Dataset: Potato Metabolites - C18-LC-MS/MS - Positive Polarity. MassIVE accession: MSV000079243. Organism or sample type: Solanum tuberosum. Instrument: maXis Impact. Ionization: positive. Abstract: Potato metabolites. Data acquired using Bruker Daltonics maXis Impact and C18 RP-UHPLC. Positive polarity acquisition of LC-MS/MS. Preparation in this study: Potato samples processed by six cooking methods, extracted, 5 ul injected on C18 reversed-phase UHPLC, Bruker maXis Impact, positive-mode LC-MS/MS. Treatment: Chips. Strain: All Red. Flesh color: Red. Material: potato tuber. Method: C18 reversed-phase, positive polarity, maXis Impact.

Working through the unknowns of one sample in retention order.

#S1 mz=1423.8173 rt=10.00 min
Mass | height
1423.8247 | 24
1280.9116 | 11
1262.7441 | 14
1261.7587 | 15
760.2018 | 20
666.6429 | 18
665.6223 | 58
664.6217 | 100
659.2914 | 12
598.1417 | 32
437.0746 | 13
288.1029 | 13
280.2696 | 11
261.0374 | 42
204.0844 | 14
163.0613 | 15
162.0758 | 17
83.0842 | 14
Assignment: Neutral losses: C6H10O5 to 1261.7587. Small ions: 83.0842 C6H11+.

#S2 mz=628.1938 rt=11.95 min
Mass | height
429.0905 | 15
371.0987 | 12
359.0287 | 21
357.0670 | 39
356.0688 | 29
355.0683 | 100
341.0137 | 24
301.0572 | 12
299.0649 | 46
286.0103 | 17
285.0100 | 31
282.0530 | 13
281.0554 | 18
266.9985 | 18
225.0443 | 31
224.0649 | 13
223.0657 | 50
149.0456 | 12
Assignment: Reads as siloxane background ion.

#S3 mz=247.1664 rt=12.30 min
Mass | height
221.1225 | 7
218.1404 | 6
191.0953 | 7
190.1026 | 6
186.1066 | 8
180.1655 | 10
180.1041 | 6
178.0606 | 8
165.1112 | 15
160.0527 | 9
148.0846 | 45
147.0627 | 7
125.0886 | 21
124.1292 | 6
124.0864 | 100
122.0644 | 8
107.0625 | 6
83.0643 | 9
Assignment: The ion is C12H19N6+. A better scan would help confirm this.
Assigned peaks: m/z 124.0864 C6H10N3+; m/z 218.1404 C11H16N5+ (loss of CH3N)

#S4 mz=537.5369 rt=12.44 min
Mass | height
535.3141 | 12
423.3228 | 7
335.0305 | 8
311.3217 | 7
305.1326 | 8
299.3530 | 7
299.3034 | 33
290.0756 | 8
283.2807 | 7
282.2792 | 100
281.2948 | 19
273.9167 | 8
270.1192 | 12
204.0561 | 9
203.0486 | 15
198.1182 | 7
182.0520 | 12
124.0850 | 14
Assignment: Ion C34H69N2O2+, likely [M+H]+ of C34H68N2O2; structure open. Likely class: Fatty Acyls.
Assigned peaks: m/z 281.2948 C18H37N2+; m/z 282.2792 C18H36NO+; m/z 299.3034 C18H39N2O+
Possible structures for C34H68N2O2 [M+H]+ (probability): N-[2-(hexadecanoylamino)ethyl]hexadecanamide, CCCCCCCCCCCCCCCC(=O)NCCNC(=O)CCCCCCCCCCCCCCC, p=38%; 2-hexyl-N-[2-(2-hexyldecanoylamino)ethyl]decanamide, CCCCCCCCC(CCCCCC)C(=O)NCCNC(=O)C(CCCCCC)CCCCCCCC, p=4%; not listed, p=58%

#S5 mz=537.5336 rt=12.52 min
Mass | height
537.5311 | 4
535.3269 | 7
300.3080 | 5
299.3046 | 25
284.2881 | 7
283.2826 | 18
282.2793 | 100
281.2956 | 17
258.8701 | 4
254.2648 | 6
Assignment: [M+H]+ of C34H68N2O2; a weak lead is N-[2-(hexadecanoylamino)ethyl]hexadecanamide, CCCCCCCCCCCCCCCC(=O)NCCNC(=O)CCCCCCCCCCCCCCC or something close to it. A better scan would help confirm this.
Assigned peaks: m/z 281.2956 C18H37N2+; m/z 282.2793 C18H36NO+; m/z 299.3046 C18H39N2O+; m/z 537.5311 precursor
Possible structures for C34H68N2O2 [M+H]+ (probability): N-[2-(hexadecanoylamino)ethyl]hexadecanamide, CCCCCCCCCCCCCCCC(=O)NCCNC(=O)CCCCCCCCCCCCCCC, p=70%; not listed, p=30%
